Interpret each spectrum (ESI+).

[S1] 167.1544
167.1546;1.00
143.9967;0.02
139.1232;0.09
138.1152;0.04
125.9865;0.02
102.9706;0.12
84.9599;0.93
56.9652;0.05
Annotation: Best ion formula, uncertain: C10H19N2+. This spectrum alone may not be enough to confirm it. Some main peaks are unassigned, so the spectrum may be mixed. Retention 0.5 min.

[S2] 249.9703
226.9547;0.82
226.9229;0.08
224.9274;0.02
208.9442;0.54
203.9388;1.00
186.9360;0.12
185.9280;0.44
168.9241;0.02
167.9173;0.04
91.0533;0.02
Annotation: Likely inorganic or metal-containing ion. Retention 0.5 min.

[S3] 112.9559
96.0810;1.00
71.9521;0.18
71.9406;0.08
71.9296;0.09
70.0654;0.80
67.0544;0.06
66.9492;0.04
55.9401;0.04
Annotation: Not annotated. Retention 0.5 min.

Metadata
Sample origin: Camellia sinensis
Acquired on: Thermo Q-Exactive Focus
Study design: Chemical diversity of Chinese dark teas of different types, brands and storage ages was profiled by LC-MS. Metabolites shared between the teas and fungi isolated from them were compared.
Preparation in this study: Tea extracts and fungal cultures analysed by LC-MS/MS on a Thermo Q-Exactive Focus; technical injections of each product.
Time: 2 years storage
Treatment: Fuzhuan brick tea
Material: dark tea leaves
Factory: Hunan Baishaxi Tea Factory Co. Ltd
Study: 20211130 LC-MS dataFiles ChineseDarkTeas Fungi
